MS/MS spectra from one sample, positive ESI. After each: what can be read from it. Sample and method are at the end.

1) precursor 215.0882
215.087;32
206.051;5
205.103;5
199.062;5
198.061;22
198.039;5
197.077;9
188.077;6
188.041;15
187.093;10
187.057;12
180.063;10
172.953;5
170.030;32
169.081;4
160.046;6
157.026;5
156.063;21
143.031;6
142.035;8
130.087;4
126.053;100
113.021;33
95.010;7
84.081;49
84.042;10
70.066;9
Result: Mass differences fit NH3 to 198.061, C2H4 to 187.057, C2H7N to 170.030. No formula scored well. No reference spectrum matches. Retention 15 s.

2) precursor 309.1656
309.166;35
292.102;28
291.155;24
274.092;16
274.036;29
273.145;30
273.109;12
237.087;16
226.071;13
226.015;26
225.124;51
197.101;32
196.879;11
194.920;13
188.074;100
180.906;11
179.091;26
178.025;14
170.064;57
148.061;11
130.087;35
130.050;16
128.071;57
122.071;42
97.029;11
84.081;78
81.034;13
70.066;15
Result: The ion is C12H25N2O7+. Likely class: Carboxylic acids and derivatives. A better scan would help confirm this. Retention 15 s.
Assigned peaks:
  70.066 C4H8N+
  81.034 C5H5O+
  84.081 C5H10N+
  97.029 C5H5O2+
  128.071 C6H10NO2+
  130.050 C5H8NO3+
  130.087 C6H12NO2+
  148.061 C5H10NO4+
  179.091 C7H15O5+
  197.101 C7H17O6+
  225.124 C11H17N2O3+
  273.145 C12H21N2O5+
  291.155 C12H23N2O6+
  309.166 C12H25N2O7+ (precursor)

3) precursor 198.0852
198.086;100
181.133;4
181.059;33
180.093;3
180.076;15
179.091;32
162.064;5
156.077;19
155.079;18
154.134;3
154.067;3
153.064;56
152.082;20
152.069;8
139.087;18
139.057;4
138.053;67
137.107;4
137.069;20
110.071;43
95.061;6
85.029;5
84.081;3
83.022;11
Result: [M+Na]+ of C6H13N3O3, probably Citrulline, NC(=O)NCCCC(N)C(=O)O. Retention 16 s.
Assigned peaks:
  84.081 C5H10N+
  85.029 C4H5O2+
  95.061 C5H7N2+
  110.071 C5H8N3+
  137.069 C5H10N2NaO+
  138.053 C5H9NNaO2+
  153.064 C5H10N2NaO2+
  155.079 C5H12N2NaO2+
  156.077 C6H10N3O2+
  180.076 C6H11N3NaO2+
  181.059 C6H10N2NaO3+
  198.086 C6H13N3NaO3+ (precursor)
Candidates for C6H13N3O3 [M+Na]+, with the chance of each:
  Citrulline, NC(=O)NCCCC(N)C(=O)O: 0.79
  other: 0.21

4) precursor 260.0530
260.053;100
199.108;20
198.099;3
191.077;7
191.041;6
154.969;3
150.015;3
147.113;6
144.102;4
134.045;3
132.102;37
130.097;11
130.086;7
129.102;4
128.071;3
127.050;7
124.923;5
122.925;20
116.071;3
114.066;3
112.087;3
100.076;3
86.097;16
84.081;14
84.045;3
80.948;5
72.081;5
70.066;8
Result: Low-mass fragments fit 116.071 C5H10NO2+, 84.045 C4H6NO+, 72.081 C4H10N+, 70.066 C4H8N+. Commonly read as 70.066 (proline immonium), though other structures fit. No formula scored well. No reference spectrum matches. Retention 16 s.

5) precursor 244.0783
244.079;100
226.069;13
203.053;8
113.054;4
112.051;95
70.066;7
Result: Likely formula C8H15NO6 ([M+Na]+, ion C8H15NNaO6+). Likely class: Organooxygen compounds. Retention 17 s.
Assigned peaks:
  70.066 C4H8N+
  203.053 C6H12NaO6+
  226.069 C8H13NNaO5+
  244.079 C8H15NNaO6+ (precursor)
Candidates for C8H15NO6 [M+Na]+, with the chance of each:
  N-Acetyl-D-Mannosamine, CC(=O)NC(C=O)C(O)C(O)C(O)CO: 0.21
  N-acetylglucosamine, CC(=O)NC1C(O)OC(CO)C(O)C1O: 0.11
  other: 0.68

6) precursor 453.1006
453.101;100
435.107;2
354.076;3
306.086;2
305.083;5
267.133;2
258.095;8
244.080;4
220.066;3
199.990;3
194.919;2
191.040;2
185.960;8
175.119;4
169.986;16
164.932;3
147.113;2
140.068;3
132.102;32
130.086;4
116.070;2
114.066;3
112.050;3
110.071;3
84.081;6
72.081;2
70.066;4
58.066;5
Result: Low-mass fragments fit 147.113 C6H15N2O2+, 116.070 C5H10NO2+, 84.081 C5H10N+, 72.081 C4H10N+, 70.066 C4H8N+, 58.066 C3H8N+. Commonly read as 84.081 (lysine or pipecolate immonium), though other structures fit. No formula scored well. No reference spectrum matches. Retention 17 s.

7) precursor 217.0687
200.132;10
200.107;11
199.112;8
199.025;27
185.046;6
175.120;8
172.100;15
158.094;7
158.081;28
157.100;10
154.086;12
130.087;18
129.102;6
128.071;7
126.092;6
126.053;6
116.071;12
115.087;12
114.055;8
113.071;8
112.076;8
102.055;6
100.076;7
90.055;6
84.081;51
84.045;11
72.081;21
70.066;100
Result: Low-mass fragments fit 114.055 C5H8NO2+, 113.071 C5H9N2O+, 84.045 C4H6NO+, 70.066 C4H8N+. Commonly read as 70.066 (proline immonium), though other structures fit. No formula scored well. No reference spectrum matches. Retention 17 s.

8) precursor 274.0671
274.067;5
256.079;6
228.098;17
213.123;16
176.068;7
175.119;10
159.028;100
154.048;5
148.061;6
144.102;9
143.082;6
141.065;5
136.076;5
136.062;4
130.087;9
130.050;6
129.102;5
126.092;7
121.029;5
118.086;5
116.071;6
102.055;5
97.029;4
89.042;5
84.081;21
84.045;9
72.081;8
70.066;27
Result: Low-mass fragments fit 130.050 C5H8NO3+, 116.071 C5H10NO2+, 84.081 C5H10N+, 84.045 C4H6NO+, 72.081 C4H10N+, 70.066 C4H8N+. Commonly read as 84.081 (lysine or pipecolate immonium), 70.066 (proline immonium), though other structures fit. Candidate ion formulas, none certain: C9H12N3O7+ (72% of fragment height). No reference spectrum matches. Retention 18 s.

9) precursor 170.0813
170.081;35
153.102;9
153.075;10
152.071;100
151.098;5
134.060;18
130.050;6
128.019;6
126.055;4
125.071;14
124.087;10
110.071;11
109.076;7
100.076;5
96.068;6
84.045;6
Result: [M+H]+ of C8H11NO3; best candidate, uncertain: pyridoxine, Cc1ncc(CO)c(CO)c1O. A better scan would help confirm this. Retention 19 s.
Assigned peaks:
  84.045 C4H6NO+
  100.076 C5H10NO+
  126.055 C6H8NO2+
  130.050 C5H8NO3+
  134.060 C8H8NO+
  152.071 C8H10NO2+
  170.081 C8H12NO3+ (precursor)
Candidates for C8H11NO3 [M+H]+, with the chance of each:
  pyridoxine, Cc1ncc(CO)c(CO)c1O: 0.65
  other: 0.35

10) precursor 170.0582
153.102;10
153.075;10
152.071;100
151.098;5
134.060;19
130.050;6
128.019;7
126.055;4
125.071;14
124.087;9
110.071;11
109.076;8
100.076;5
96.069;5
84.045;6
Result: Tentative composition C9H9NNaO+. May be an in-source fragment. Some main peaks are unassigned, so the spectrum may be mixed. Retention 19 s.

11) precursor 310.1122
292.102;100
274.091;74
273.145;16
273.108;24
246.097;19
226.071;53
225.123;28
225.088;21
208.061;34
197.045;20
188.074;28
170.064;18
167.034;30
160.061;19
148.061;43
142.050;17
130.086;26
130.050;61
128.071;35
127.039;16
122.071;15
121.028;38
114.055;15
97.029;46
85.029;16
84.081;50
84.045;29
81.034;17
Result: [M+H]+ of C11H19NO9; best candidate, uncertain: N-acetylneuraminate, CC(=O)NC1C(O)CC(O)(C(=O)O)OC1C(O)C(O)CO. Likely class: Organooxygen compounds. Retention 19 s.
Assigned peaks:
  81.034 C5H5O+
  84.045 C4H6NO+
  84.081 C5H10N+
  85.029 C4H5O2+
  97.029 C5H5O2+
  114.055 C5H8NO2+
  121.028 C7H5O2+
  127.039 C6H7O3+
  128.071 C6H10NO2+
  130.050 C5H8NO3+
  130.086 C6H12NO2+
  142.050 C6H8NO3+
  148.061 C5H10NO4+
  160.061 C6H10NO4+
  167.034 C8H7O4+
  197.045 C9H9O5+
  208.061 C10H10NO4+
  226.071 C10H12NO5+
  246.097 C10H16NO6+
  274.091 C11H16NO7+
  292.102 C11H18NO8+
Candidates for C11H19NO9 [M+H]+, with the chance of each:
  N-acetylneuraminate, CC(=O)NC1C(O)CC(O)(C(=O)O)OC1C(O)C(O)CO: 0.56
  Aceneuramic acid, CC(=O)NC(C(O)CC(=O)C(=O)O)C(O)C(O)C(O)CO: 0.08
  CC(=O)NC(C(O)C(O)CO)C1OC(O)(C(=O)O)CC1O: 0.04
  CC(=O)NC1C(O)CC2(OC1C(O)C(O)CO)OC2(O)O: 0.03
  other: 0.29

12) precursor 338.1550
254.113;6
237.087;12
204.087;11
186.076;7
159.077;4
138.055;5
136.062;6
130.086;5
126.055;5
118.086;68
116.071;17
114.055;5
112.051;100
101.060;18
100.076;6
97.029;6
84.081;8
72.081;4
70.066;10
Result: Likely formula C12H23N3O8 ([M+H]+, ion C12H24N3O8+). A better scan would help confirm this. Retention 20 s.
Assigned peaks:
  70.066 C4H8N+
  72.081 C4H10N+
  84.081 C5H10N+
  97.029 C5H5O2+
  100.076 C5H10NO+
  101.060 C5H9O2+
  112.051 C4H6N3O+
  114.055 C5H8NO2+
  116.071 C5H10NO2+
  118.086 C5H12NO2+
  126.055 C6H8NO2+
  130.086 C6H12NO2+
  138.055 C7H8NO2+
  159.077 C6H11N2O3+
  186.076 C8H12NO4+
  204.087 C8H14NO5+
  237.087 C11H13N2O4+
  254.113 C11H16N3O4+
Candidates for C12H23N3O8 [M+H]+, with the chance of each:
  NC(=O)NCCCC(NCC(=O)C(O)C(O)C(O)CO)C(=O)O (in silico): 0.10
  other: 0.90

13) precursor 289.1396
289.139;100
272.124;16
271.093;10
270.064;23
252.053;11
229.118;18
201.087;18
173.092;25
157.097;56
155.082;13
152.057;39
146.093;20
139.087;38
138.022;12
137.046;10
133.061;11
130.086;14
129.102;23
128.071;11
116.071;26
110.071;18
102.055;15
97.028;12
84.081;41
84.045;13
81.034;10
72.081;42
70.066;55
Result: Likely formula C12H20N2O6 ([M+H]+, ion C12H21N2O6+). Retention 20 s.
Assigned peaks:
  70.066 C4H8N+
  72.081 C4H10N+
  81.034 C5H5O+
  84.045 C4H6NO+
  84.081 C5H10N+
  97.028 C5H5O2+
  102.055 C4H8NO2+
  116.071 C5H10NO2+
  128.071 C6H10NO2+
  129.102 C6H13N2O+
  130.086 C6H12NO2+
  133.061 C4H9N2O3+
  137.046 C4H9O5+
  139.087 C7H11N2O+
  152.057 C4H10NO5+
  155.082 C7H11N2O2+
  157.097 C7H13N2O2+
  173.092 C7H13N2O3+
  201.087 C8H13N2O4+
  229.118 C10H17N2O4+
  289.139 C12H21N2O6+ (precursor)

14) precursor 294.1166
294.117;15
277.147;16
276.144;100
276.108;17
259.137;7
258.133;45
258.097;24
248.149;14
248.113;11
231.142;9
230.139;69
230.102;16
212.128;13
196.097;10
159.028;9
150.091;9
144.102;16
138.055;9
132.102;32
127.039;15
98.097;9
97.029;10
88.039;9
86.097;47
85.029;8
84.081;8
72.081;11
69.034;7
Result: Tentative composition C11H20NO8+. Retention 21 s.

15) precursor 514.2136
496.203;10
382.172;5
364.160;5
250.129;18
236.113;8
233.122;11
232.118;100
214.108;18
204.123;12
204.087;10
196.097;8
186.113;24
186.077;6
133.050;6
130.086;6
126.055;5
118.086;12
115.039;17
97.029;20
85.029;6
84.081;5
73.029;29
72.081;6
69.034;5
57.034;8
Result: Candidate ion formulas, none certain: C20H36NO14+ (100% of fragment height). The first would be C20H35NO14 as [M+H]+. If C20H36NO14+: assigned ions: 496.203 C20H34NO13+, 382.172 C15H28NO10+, 364.160 C15H26NO9+, 250.129 C10H20NO6+, 236.113 C9H18NO6+, 232.118 C10H18NO5+, 214.108 C10H16NO4+, 204.123 C9H18NO4+, 204.087 C8H14NO5+, 196.097 C10H14NO3+, 186.113 C9H16NO3+, 186.077 C8H12NO4+, 133.050 C5H9O4+, 130.086 C6H12NO2+, 126.055 C6H8NO2+, 118.086 C5H12NO2+, 115.039 C5H7O3+, 97.029 C5H5O2+, 85.029 C4H5O2+, 84.081 C5H10N+, 73.029 C3H5O2+, 72.081 C4H10N+, 69.034 C4H5O+, 57.034 C3H5O+. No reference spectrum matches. Retention 21 s.

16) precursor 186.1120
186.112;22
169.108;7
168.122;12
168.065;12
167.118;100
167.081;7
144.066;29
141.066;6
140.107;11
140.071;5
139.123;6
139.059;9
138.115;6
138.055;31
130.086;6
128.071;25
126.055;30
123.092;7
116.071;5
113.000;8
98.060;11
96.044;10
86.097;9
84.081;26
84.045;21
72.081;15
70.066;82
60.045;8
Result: Tentative composition C9H16NO3+. Retention 22 s.
Assigned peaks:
  60.045 C2H6NO+
  70.066 C4H8N+
  72.081 C4H10N+
  84.045 C4H6NO+
  84.081 C5H10N+
  86.097 C5H12N+
  96.044 C5H6NO+
  98.060 C5H8NO+
  116.071 C5H10NO2+
  126.055 C6H8NO2+
  128.071 C6H10NO2+
  130.086 C6H12NO2+
  138.055 C7H8NO2+
  140.071 C7H10NO2+
  140.107 C8H14NO+
  144.066 C6H10NO3+
  186.112 C9H16NO3+ (precursor)

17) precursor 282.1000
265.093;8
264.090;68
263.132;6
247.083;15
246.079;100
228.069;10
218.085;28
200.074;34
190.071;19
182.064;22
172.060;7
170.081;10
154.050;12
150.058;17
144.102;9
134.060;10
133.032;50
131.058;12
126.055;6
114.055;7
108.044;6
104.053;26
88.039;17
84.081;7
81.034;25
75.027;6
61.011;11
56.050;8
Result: Likely formula C10H19NO6S ([M+H]+, ion C10H20NO6S+). Retention 22 s.
Assigned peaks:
  56.050 C3H6N+
  61.011 C2H5S+
  75.027 C3H7S+
  81.034 C5H5O+
  84.081 C5H10N+
  88.039 C3H6NO2+
  104.053 C4H10NS+
  108.044 C6H6NO+
  114.055 C5H8NO2+
  126.055 C6H8NO2+
  133.032 C5H9O2S+
  134.060 C8H8NO+
  144.102 C7H14NO2+
  150.058 C5H12NO2S+
  154.050 C7H8NO3+
  170.081 C8H12NO3+
  172.060 C7H10NO4+
  182.064 C9H12NOS+
  190.071 C7H12NO5+
  200.074 C9H14NO2S+
  218.085 C9H16NO3S+
  228.069 C10H14NO3S+
  246.079 C10H16NO4S+
  264.090 C10H18NO5S+
Candidates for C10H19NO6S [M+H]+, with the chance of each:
  CSCCC(NCC(=O)C(O)C(O)CO)C(=O)O: 0.12
  other: 0.88

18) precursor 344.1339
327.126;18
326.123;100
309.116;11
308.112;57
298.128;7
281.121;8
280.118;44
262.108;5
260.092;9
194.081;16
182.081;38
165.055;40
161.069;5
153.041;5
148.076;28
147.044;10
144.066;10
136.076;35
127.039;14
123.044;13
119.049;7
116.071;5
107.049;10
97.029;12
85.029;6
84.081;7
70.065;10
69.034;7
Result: [M+H]+ of C15H21NO8; probably N-Fructosyl tyrosine, O=C(O)C(Cc1ccc(O)cc1)NCC1(O)OC(CO)C(O)C1O or a near isomer. Likely class: Carboxylic acids and derivatives. Retention 22 s.
Assigned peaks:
  69.034 C4H5O+
  70.065 C4H8N+
  84.081 C5H10N+
  85.029 C4H5O2+
  97.029 C5H5O2+
  107.049 C7H7O+
  116.071 C5H10NO2+
  119.049 C8H7O+
  123.044 C7H7O2+
  127.039 C6H7O3+
  136.076 C8H10NO+
  144.066 C6H10NO3+
  147.044 C9H7O2+
  148.076 C9H10NO+
  165.055 C9H9O3+
  182.081 C9H12NO3+
  194.081 C10H12NO3+
  260.092 C14H14NO4+
  262.108 C14H16NO4+
  280.118 C14H18NO5+
  298.128 C14H20NO6+
  308.112 C15H18NO6+
  326.123 C15H20NO7+
Candidates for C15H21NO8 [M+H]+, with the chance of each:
  N-Fructosyl tyrosine, O=C(O)C(Cc1ccc(O)cc1)NCC1(O)OC(CO)C(O)C1O: 0.27
  N-(1-deoxy-fructopyranos-1-yl)-tyrosine betaine, O=C(O)C(Cc1ccc(O)cc1)NCC1(O)OCC(O)C(O)C1O: 0.15
  O=C(O)C(Cc1ccc(O)cc1)NCC(=O)C(O)C(O)C(O)CO: 0.03
  other: 0.55

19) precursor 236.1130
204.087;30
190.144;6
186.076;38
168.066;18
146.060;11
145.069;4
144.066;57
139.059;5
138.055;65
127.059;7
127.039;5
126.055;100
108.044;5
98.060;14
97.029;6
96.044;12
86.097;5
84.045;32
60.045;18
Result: [M+H]+ of C9H17NO6; probably Methyl 2-acetamido-2-deoxy-glucopyranoside, COC1OC(CO)C(O)C(O)C1NC(C)=O or a near isomer. Likely class: Organooxygen compounds. Retention 23 s.
Assigned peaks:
  60.045 C2H6NO+
  84.045 C4H6NO+
  86.097 C5H12N+
  96.044 C5H6NO+
  97.029 C5H5O2+
  98.060 C5H8NO+
  108.044 C6H6NO+
  126.055 C6H8NO2+
  127.039 C6H7O3+
  138.055 C7H8NO2+
  144.066 C6H10NO3+
  146.060 C9H8NO+
  168.066 C8H10NO3+
  186.076 C8H12NO4+
  204.087 C8H14NO5+
Candidates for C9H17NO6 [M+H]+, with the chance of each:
  Methyl 2-acetamido-2-deoxy-glucopyranoside, COC1OC(CO)C(O)C(O)C1NC(C)=O: 0.29
  COC1OC(CO)C(O)C(NC(C)=O)C1O: 0.04
  COC1OC(C(O)CO)C(O)C1NC(C)=O: 0.03
  other: 0.64

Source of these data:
Organism or sample type: Mus musculus
Instrument: Q Exactive
Preparation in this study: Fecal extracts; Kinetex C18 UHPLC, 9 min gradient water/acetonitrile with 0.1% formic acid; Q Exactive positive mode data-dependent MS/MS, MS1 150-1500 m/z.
Material: feces
Method: C18 UHPLC, Q Exactive, positive mode
Strain: C57BL/6N
Data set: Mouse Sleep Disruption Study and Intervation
Tags: Sleep Disruption
MassIVE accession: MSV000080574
